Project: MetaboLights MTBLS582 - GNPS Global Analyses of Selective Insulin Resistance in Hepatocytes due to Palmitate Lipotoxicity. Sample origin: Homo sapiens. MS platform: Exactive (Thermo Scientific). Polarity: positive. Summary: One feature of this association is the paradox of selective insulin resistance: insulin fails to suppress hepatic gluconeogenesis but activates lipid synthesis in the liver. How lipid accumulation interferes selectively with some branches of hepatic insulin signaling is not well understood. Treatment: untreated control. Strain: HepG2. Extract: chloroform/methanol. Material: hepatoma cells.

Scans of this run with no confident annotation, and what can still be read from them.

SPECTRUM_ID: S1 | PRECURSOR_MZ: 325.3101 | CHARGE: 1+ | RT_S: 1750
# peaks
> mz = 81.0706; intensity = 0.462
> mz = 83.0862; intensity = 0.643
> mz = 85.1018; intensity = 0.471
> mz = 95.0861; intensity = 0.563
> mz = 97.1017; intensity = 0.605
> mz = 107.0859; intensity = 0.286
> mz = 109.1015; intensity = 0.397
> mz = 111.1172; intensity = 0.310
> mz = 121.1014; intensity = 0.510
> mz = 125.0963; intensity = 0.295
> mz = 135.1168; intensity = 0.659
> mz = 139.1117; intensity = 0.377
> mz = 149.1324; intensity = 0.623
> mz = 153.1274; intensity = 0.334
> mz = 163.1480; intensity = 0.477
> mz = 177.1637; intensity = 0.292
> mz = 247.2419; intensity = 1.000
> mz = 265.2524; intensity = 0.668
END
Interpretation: Small ions: 125.0963 C8H13O+, 121.1014 C9H13+, 111.1172 C8H15+, 109.1015 C8H13+, 107.0859 C8H11+, 97.1017 C7H13+, 95.0861 C7H11+, 85.1018 C6H13+, 83.0862 C6H11+, 81.0706 C6H9+. No confident formula. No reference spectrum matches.

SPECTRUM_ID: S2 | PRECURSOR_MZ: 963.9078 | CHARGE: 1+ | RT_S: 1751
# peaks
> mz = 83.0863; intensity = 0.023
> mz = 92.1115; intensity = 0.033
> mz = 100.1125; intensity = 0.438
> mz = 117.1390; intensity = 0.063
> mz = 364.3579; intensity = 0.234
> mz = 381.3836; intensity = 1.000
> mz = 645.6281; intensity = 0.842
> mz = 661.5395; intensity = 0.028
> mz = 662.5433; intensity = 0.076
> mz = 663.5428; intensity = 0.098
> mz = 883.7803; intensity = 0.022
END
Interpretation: Small ions: 117.1390 C6H17N2+, 100.1125 C6H14N+. No confident formula. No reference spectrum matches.

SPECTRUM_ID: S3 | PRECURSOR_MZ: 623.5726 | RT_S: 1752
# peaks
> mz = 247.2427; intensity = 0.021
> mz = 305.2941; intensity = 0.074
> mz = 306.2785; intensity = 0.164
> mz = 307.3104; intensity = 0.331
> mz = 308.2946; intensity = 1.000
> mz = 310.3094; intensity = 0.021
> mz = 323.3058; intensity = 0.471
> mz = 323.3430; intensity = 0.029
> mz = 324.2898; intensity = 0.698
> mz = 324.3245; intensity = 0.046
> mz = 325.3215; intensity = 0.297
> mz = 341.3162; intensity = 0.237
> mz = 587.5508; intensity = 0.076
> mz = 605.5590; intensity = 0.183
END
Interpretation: Ion C38H75N2O4+, likely [M+H]+ of C38H74N2O4; structure open.

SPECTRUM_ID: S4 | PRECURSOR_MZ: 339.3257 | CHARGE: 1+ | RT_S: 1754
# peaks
> mz = 81.0705; intensity = 0.542; assignment = C6H9+
> mz = 83.0862; intensity = 0.729; assignment = C6H11+
> mz = 85.1018; intensity = 0.460; assignment = C6H13+
> mz = 95.0861; intensity = 0.596; assignment = C7H11+
> mz = 97.0652; intensity = 0.347; assignment = C6H9O+
> mz = 97.1017; intensity = 0.683; assignment = C7H13+
> mz = 107.0859; intensity = 0.384; assignment = C8H11+
> mz = 109.1015; intensity = 0.404; assignment = C8H13+
> mz = 121.1014; intensity = 0.580; assignment = C9H13+
> mz = 125.0962; intensity = 0.359; assignment = C8H13O+
> mz = 135.1168; intensity = 0.726; assignment = C10H15+
> mz = 139.1116; intensity = 0.459; assignment = C9H15O+
> mz = 149.1324; intensity = 0.660; assignment = C11H17+
> mz = 153.1274; intensity = 0.335; assignment = C10H17O+
> mz = 163.1480; intensity = 0.510; assignment = C12H19+
> mz = 177.1637; intensity = 0.377; assignment = C13H21+
> mz = 247.2418; intensity = 1.000
> mz = 265.2523; intensity = 0.619
END
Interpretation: Ion formula C22H43O2+; adduct and structure open. Class: Fatty Acyls. Confidence 1.00.

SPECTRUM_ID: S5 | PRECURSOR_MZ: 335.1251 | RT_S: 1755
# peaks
> mz = 83.0861; intensity = 0.057; assignment = C6H11+
> mz = 85.1019; intensity = 0.495; assignment = C6H13+
> mz = 89.0603; intensity = 1.000
> mz = 107.0706; intensity = 0.065; assignment = C4H11O3+
> mz = 133.0860; intensity = 0.416
> mz = 149.0234; intensity = 0.153; assignment = C8H5O3+
> mz = 151.0964; intensity = 0.059
> mz = 177.1124; intensity = 0.059
> mz = 195.1227; intensity = 0.179
> mz = 335.1252; intensity = 0.398; assignment = C19H20NaO4+ (precursor)
END
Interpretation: Ion C19H20NaO4+, likely [M+Na]+ of C19H20O4; structure open. Another ion of the same compound would help confirm this. Confidence 0.74.

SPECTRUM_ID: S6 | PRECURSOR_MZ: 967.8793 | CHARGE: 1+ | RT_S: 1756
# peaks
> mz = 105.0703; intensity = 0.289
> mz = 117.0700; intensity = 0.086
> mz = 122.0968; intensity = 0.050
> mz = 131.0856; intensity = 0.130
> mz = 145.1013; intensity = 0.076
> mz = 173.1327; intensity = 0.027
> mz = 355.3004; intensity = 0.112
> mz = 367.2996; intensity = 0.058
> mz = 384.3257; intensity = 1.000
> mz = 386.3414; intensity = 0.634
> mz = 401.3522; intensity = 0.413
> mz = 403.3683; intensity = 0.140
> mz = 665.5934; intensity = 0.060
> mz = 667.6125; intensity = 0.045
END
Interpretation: Small ions: 145.1013 C11H13+, 131.0856 C10H11+, 117.0700 C9H9+, 105.0703 C8H9+. No confident formula. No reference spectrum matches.

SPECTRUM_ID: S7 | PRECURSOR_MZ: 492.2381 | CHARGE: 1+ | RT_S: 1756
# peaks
> mz = 91.0548; intensity = 0.103; assignment = C7H7+
> mz = 105.0702; intensity = 0.433; assignment = C8H9+
> mz = 107.0495; intensity = 0.628; assignment = C7H7O+
> mz = 119.0495; intensity = 0.034
> mz = 121.0650; intensity = 0.281; assignment = C8H9O+
> mz = 131.0491; intensity = 0.036
> mz = 131.0851; intensity = 0.057; assignment = C10H11+
> mz = 133.0648; intensity = 0.693; assignment = C9H9O+
> mz = 135.0805; intensity = 0.065; assignment = C9H11O+
> mz = 145.0647; intensity = 0.502; assignment = C10H9O+
> mz = 147.0805; intensity = 0.165; assignment = C10H11O+
> mz = 159.0802; intensity = 0.227; assignment = C11H11O+
> mz = 163.0752; intensity = 1.000; assignment = C10H11O2+
> mz = 171.0803; intensity = 0.097; assignment = C12H11O+
> mz = 177.0913; intensity = 0.080; assignment = C11H13O2+
> mz = 189.0910; intensity = 0.175; assignment = C12H13O2+
> mz = 251.1052; intensity = 0.037
> mz = 295.1320; intensity = 0.037
END
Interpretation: Ion C29H34NO6+, likely [M+NH4]+ of C29H30O6; structure open. Class: Benzene and substituted derivatives. Confidence 0.99.
Chance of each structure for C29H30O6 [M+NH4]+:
c1ccc(OCC2CO2)c(Cc2cccc(Cc3ccccc3OCC3CO3)c2OCC2CO2)c1 (9%)
CC(c1ccc(OCC2CO2)cc1)(c1ccc(OCC2CO2)cc1)c1ccc(OCC2CO2)cc1 (6%)
c1cc(OCC2CO2)ccc1Cc1ccc(Cc2ccc(OCC3CO3)cc2)c(OCC2CO2)c1 (4%)
none of these (81%)

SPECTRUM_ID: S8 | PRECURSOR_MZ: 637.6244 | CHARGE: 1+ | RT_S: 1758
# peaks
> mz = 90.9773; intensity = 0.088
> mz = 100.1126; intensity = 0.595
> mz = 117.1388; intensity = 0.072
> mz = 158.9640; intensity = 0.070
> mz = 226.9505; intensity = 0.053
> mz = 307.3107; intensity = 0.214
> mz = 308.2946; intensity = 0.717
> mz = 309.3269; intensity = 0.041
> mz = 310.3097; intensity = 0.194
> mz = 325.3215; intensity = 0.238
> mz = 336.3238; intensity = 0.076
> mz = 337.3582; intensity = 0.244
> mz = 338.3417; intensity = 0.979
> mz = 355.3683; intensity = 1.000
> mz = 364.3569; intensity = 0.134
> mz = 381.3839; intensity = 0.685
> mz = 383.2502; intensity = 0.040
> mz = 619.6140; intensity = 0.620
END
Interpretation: Ion C40H81N2O3+, likely [M+H]+ of C40H80N2O3; structure open.

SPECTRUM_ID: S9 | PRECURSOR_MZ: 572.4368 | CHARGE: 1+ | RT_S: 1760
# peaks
> mz = 83.0861; intensity = 0.134; assignment = C6H11+
> mz = 85.1019; intensity = 0.417; assignment = C6H13+
> mz = 87.0448; intensity = 0.029
> mz = 89.0603; intensity = 1.000; assignment = C4H9O2+
> mz = 99.1169; intensity = 0.034
> mz = 104.0328; intensity = 0.029
> mz = 117.0910; intensity = 0.129; assignment = C6H13O2+
> mz = 133.0860; intensity = 0.698; assignment = C6H13O3+
> mz = 141.1635; intensity = 0.055; assignment = C10H21+
> mz = 167.0604; intensity = 0.027
> mz = 177.1126; intensity = 0.209; assignment = C8H17O4+
> mz = 188.1674; intensity = 0.030
> mz = 300.8960; intensity = 0.034
> mz = 308.2173; intensity = 0.028
> mz = 479.4366; intensity = 0.030
> mz = 495.6732; intensity = 0.035
END
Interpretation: [M+NH4]+ of C28H58O10; a weak lead is CCCCCCCCCCOCCOCCOCCOCCOCCOCCOCCOCCOCCO or something close to it. Class: Organooxygen compounds. Confidence 0.52.
Chance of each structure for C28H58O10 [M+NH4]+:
CCCCCCCCCCOCCOCCOCCOCCOCCOCCOCCOCCOCCO (32%)
CC(C)CCCCCCCOCCOCCOCCOCCOCCOCCOCCOCCOCCO (4%)
none of these (64%)

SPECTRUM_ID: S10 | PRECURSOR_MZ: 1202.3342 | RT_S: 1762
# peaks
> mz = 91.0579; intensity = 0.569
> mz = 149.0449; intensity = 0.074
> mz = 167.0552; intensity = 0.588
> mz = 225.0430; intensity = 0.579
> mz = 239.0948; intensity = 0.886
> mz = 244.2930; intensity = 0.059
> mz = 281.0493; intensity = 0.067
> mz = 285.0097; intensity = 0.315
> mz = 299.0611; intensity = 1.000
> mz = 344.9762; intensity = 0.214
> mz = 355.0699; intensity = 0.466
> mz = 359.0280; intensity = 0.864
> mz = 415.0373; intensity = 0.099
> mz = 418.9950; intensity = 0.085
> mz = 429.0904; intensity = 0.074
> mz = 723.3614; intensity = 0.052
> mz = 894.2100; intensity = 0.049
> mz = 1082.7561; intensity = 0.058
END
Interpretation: Likely siloxane background ion. Confidence 0.95.

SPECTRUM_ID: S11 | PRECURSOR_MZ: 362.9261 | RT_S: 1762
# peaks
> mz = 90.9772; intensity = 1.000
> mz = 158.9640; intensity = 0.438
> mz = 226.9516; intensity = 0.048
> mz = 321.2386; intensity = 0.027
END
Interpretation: Probably not a sample metabolite as such: salt cluster ion, C5H5O10Na6+. Confidence 0.94.

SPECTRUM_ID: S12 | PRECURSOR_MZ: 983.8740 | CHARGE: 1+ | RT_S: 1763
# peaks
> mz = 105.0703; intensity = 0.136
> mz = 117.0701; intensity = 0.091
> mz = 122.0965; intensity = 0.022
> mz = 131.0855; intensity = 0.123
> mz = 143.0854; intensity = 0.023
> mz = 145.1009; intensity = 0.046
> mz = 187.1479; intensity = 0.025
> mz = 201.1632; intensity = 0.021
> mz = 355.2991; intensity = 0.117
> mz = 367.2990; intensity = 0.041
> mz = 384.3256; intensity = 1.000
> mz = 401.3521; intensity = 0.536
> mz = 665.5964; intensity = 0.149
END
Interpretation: Small ions: 131.0855 C10H11+, 117.0701 C9H9+, 105.0703 C8H9+. No confident formula. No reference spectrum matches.

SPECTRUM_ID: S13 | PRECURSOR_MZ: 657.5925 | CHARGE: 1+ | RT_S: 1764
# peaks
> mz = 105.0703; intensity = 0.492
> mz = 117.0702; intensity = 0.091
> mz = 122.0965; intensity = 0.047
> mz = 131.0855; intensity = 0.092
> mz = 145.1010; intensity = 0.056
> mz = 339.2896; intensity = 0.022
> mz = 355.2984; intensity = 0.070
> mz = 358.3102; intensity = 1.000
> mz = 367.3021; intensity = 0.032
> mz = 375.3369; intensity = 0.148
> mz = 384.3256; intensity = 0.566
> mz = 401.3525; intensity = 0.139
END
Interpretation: Ion formula probably C42H77N2O3+.

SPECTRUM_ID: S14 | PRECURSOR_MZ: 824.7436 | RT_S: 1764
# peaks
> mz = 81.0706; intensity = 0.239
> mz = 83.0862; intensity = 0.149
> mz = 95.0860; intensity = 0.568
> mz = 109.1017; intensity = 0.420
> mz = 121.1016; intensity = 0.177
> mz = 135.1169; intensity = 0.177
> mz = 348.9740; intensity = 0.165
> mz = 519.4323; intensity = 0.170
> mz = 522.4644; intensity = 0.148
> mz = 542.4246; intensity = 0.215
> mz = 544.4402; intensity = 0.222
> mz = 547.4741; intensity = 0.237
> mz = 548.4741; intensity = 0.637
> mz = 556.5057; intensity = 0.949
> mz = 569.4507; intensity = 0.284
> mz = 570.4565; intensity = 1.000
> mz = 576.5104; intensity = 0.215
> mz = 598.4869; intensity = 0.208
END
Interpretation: Small ions: 135.1169 C10H15+, 121.1016 C9H13+, 109.1017 C8H13+, 95.0860 C7H11+, 83.0862 C6H11+, 81.0706 C6H9+. No confident formula. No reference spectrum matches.

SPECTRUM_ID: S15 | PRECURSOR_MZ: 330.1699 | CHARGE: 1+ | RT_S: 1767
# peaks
> mz = 91.0547; intensity = 0.068; assignment = C7H7+
> mz = 98.9847; intensity = 0.234
> mz = 105.0703; intensity = 0.448; assignment = C8H9+
> mz = 107.0495; intensity = 0.449; assignment = C7H7O+
> mz = 117.0701; intensity = 0.031
> mz = 119.0493; intensity = 0.045; assignment = C8H7O+
> mz = 121.0650; intensity = 0.328; assignment = C8H9O+
> mz = 131.0492; intensity = 0.069; assignment = C9H7O+
> mz = 131.0857; intensity = 0.053; assignment = C10H11+
> mz = 133.0648; intensity = 1.000; assignment = C9H9O+
> mz = 135.0803; intensity = 0.082; assignment = C9H11O+
> mz = 145.0649; intensity = 0.130; assignment = C10H9O+
> mz = 147.0804; intensity = 0.123; assignment = C10H11O+
> mz = 159.0806; intensity = 0.173; assignment = C11H11O+
> mz = 163.0752; intensity = 0.547; assignment = C10H11O2+
> mz = 171.0801; intensity = 0.103; assignment = C12H11O+
> mz = 177.0909; intensity = 0.087; assignment = C11H13O2+
> mz = 189.0909; intensity = 0.172; assignment = C12H13O2+
END
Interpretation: [M+NH4]+ of C19H20O4; a weak lead is c1cc(OCC2CO2)ccc1Cc1ccc(OCC2CO2)cc1 or something close to it. Class: Benzene and substituted derivatives. Confidence 0.57.
Chance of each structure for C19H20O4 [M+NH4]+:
c1cc(OCC2CO2)ccc1Cc1ccc(OCC2CO2)cc1 (18%)
c1ccc(OCC2CO2)c(Cc2ccccc2OCC2CO2)c1 (12%)
c1ccc(OCC2CO2)c(Cc2ccc(OCC3CO3)cc2)c1 (7%)
none of these (63%)

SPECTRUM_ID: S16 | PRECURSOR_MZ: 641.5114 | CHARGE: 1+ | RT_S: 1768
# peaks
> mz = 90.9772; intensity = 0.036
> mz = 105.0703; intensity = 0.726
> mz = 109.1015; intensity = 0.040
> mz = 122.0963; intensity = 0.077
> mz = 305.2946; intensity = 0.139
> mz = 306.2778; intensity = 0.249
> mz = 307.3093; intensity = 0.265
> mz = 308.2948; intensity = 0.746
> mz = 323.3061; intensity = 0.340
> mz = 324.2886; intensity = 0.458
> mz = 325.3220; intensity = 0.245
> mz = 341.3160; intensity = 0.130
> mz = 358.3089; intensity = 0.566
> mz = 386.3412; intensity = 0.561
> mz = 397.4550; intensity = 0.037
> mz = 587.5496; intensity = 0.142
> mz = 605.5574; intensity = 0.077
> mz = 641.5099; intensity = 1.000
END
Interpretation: Small ions: 109.1015 C8H13+, 105.0703 C8H9+. No confident formula. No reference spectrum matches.

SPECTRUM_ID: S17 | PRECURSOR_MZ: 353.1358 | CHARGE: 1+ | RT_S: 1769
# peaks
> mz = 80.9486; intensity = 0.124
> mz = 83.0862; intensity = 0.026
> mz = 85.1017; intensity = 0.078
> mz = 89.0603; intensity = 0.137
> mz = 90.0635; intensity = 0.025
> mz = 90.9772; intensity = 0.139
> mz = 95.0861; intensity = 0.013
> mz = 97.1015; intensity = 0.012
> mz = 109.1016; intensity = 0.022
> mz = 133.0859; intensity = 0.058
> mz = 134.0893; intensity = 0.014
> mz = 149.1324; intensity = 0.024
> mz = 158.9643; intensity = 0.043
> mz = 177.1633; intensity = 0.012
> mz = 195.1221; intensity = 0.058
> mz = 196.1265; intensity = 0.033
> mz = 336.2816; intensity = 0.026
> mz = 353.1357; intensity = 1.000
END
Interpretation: Small ions: 133.0859 C6H13O3+, 109.1016 C8H13+, 97.1015 C7H13+, 95.0861 C7H11+, 89.0603 C4H9O2+, 85.1017 C6H13+, 83.0862 C6H11+. Possible markers: 133.0859 (polyethylene glycol unit), 89.0603 (polyethylene glycol unit). No confident formula. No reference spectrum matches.

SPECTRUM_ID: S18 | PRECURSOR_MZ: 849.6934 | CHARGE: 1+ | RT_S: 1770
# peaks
> mz = 81.0706; intensity = 0.063; assignment = C6H9+
> mz = 83.0862; intensity = 0.017; assignment = C6H11+
> mz = 95.0857; intensity = 0.034; assignment = C7H11+
> mz = 97.1016; intensity = 0.021; assignment = C7H13+
> mz = 103.9270; intensity = 0.015
> mz = 109.1017; intensity = 0.031; assignment = C8H13+
> mz = 121.1010; intensity = 0.017; assignment = C9H13+
> mz = 127.8680; intensity = 0.017
> mz = 135.1166; intensity = 0.016; assignment = C10H15+
> mz = 149.0472; intensity = 0.016
> mz = 237.2219; intensity = 0.023; assignment = C16H29O+
> mz = 272.9917; intensity = 0.015
> mz = 547.4728; intensity = 0.058
> mz = 567.4395; intensity = 0.072; assignment = C35H60NaO4+
> mz = 569.4546; intensity = 0.106; assignment = C35H62NaO4+
> mz = 573.4860; intensity = 0.106; assignment = C35H66NaO4+
> mz = 595.4683; intensity = 0.153
> mz = 849.6929; intensity = 1.000; assignment = C53H94NaO6+ (precursor)
END
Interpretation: Ion formula C53H94NaO6+; adduct and structure open. Class: Glycerolipids. Confidence 0.98.

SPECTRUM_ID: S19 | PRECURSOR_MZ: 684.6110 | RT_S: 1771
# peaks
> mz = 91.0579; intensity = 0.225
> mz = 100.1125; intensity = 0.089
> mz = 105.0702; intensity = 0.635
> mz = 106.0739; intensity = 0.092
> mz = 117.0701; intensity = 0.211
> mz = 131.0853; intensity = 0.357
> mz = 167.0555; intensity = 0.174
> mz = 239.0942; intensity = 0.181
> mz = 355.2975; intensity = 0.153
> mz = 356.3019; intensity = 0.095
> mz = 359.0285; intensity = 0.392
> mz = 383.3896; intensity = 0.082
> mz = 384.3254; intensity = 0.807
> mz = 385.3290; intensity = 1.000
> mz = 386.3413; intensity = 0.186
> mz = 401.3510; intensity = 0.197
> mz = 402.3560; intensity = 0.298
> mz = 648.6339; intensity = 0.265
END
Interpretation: Small ions: 117.0701 C9H9+, 105.0702 C8H9+, 100.1125 C6H14N+. No confident formula. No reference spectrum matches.

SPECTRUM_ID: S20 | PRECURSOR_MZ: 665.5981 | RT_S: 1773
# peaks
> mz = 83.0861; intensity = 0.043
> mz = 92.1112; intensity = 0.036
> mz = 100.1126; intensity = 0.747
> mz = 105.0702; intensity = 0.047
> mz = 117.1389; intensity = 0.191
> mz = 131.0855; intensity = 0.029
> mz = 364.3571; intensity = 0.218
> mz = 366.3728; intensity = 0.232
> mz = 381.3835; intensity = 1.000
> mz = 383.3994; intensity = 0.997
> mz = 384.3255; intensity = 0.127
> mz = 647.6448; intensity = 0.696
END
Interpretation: Small ions: 117.1389 C6H17N2+, 100.1126 C6H14N+. No confident formula. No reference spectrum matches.

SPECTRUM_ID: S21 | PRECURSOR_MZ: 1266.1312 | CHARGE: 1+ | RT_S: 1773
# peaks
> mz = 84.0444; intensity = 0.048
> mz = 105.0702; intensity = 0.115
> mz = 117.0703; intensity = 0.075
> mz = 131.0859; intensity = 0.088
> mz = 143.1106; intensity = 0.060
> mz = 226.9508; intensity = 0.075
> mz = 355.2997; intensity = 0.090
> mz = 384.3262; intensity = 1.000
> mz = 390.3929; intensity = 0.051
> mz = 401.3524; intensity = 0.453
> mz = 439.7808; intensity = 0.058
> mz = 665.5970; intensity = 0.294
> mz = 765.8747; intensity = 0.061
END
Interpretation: Small ions: 131.0859 C10H11+, 117.0703 C9H9+, 105.0702 C8H9+. No confident formula. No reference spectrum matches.

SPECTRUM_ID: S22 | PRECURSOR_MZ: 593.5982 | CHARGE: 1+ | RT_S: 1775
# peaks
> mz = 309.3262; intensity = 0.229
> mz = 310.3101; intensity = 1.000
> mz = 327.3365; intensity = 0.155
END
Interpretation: Ion formula C38H77N2O2+; adduct and structure open.

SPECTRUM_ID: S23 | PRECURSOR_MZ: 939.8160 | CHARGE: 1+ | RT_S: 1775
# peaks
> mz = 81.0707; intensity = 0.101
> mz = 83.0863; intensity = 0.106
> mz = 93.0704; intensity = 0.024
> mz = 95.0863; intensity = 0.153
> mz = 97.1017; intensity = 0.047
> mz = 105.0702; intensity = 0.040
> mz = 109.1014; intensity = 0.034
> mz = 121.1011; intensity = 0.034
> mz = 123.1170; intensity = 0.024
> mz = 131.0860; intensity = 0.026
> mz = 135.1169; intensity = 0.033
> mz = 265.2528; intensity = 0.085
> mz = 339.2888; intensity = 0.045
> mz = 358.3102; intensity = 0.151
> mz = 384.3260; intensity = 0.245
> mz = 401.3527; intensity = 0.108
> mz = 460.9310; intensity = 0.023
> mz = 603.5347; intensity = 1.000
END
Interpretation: Small ions: 95.0863 C7H11+, 83.0863 C6H11+, 81.0707 C6H9+. No confident formula. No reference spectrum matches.

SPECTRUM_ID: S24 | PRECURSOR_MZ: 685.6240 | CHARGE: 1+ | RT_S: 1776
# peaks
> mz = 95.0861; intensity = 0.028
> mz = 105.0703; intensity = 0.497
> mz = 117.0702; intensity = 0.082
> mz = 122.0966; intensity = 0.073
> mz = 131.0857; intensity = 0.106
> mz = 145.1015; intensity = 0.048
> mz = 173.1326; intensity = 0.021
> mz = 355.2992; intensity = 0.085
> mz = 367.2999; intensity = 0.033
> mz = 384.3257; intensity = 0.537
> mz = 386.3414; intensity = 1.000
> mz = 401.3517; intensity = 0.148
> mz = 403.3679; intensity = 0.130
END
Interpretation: Ion formula probably C44H81N2O3+.

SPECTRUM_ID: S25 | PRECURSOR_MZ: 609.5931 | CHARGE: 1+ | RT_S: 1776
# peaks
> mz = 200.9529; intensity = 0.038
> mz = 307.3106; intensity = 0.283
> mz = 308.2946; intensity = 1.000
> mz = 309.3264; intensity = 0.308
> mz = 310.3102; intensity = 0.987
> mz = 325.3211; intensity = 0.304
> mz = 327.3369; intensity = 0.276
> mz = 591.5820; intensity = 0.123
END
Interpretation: Ion formula C38H77N2O3+; adduct and structure open.
